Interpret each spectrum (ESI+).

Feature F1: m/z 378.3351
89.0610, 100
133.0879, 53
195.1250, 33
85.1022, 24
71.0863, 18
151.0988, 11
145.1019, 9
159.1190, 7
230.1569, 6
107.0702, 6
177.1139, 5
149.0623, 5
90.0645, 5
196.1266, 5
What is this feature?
By mass alone: 107.0702 C4H11O3+, 89.0610 C4H9O2+, 85.1022 C6H13+, 71.0863 C5H11+. Often a marker: 89.0610 (polyethylene glycol unit); isomers are possible. Retention time: 451 s.

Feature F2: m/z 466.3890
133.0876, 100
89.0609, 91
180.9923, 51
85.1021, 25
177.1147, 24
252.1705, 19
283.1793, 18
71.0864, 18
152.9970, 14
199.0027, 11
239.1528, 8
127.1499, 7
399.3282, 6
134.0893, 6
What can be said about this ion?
By mass alone: 127.1499 C9H19+, 89.0609 C4H9O2+, 85.1021 C6H13+, 71.0864 C5H11+. Often a marker: 89.0609 (polyethylene glycol unit); isomers are possible. Retention time: 452 s.

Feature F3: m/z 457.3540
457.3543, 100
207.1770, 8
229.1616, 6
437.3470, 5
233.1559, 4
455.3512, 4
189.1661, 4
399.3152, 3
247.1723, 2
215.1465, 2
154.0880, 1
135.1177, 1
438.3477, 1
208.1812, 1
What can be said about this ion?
Neutral losses: HF to 437.3470. By mass alone: 135.1177 C10H15+. Retention time: 455 s.

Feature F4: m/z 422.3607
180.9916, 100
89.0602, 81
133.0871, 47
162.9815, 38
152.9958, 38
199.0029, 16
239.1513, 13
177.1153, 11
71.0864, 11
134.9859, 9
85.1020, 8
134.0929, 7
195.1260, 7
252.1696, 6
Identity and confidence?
By mass alone: 89.0602 C4H9O2+, 85.1020 C6H13+, 71.0864 C5H11+. Often a marker: 89.0602 (polyethylene glycol unit); isomers are possible. Retention time: 457 s.

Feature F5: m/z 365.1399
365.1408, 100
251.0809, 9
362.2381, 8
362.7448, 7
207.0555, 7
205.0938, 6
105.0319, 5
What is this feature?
Ion formula probably C20H22NaO5+. A better scan would help confirm this. Retention time: 459 s.

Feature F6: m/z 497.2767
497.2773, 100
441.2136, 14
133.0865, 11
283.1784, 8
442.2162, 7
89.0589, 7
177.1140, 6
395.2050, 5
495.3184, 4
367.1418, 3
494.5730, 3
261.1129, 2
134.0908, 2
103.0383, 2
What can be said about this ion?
Ion formula probably C24H42NaO9+. A better scan would help confirm this. Retention time: 463 s.
Fragment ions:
  m/z 497.2773 C24H42NaO9+ (precursor)
  m/z 441.2136 C20H34NaO9+
  m/z 283.1784 C12H27O7+
  m/z 177.1140 C8H17O4+
  m/z 133.0865 C6H13O3+
  m/z 103.0383 C4H7O3+
  m/z 89.0589 C4H9O2+

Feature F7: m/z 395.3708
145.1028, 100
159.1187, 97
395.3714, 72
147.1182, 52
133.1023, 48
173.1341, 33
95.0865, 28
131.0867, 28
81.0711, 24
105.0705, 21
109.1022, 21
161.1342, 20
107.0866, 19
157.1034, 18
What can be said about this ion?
Ion formula probably C29H47+. Class: Steroids and steroid derivatives. Retention time: 465 s.
Structure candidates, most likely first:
  19% Ikshusterol, CCC(CCC(C)C1CCC2C3C(O)C=C4CC(O)CCC4(C)C3CCC12C)C(C)C as [M+H-2H2O]+
  4% Stigmast-4-ene-3,6-diol, CCC(CCC(C)C1CCC2C3CC(O)C4=CC(O)CCC4(C)C3CCC12C)C(C)C as [M+H-2H2O]+
  4% CCC(CCC(C)C1CCC2C3C=CC4=CC=CCC4(C)C3CCC12C)C(C)C as [M+H]+
  73% something else
Fragment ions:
  m/z 395.3714 C29H47+ (precursor)
  m/z 173.1341 C13H17+
  m/z 161.1342 C12H17+
  m/z 159.1187 C12H15+
  m/z 157.1034 C12H13+
  m/z 147.1182 C11H15+
  m/z 145.1028 C11H13+
  m/z 133.1023 C10H13+
  m/z 131.0867 C10H11+
  m/z 109.1022 C8H13+
  m/z 107.0866 C8H11+
  m/z 105.0705 C8H9+
  m/z 95.0865 C7H11+
  m/z 81.0711 C6H9+

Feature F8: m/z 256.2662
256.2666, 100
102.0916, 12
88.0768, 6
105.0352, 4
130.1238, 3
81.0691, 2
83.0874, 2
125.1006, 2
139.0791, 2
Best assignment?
Ion C16H34NO+, likely [M+H]+ of C16H33NO; structure open. A better scan would help confirm this. Retention time: 467 s.
Structure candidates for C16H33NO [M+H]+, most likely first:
  30% Palmitamide, CCCCCCCCCCCCCCCC(N)=O
  70% something else
Fragment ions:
  m/z 256.2666 C16H34NO+ (precursor)
  m/z 130.1238 C7H16NO+
  m/z 102.0916 C5H12NO+
  m/z 88.0768 C4H10NO+
  m/z 83.0874 C6H11+
  m/z 81.0691 C6H9+

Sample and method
Source: Homo sapiens
Mass spectrometer: maXis
Preparation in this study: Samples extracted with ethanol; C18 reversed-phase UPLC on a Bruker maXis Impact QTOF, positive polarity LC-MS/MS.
Material: feces
Clinical group: healthy late preterm infant
Method: C18 RP-UPLC maXis Impact positive mode
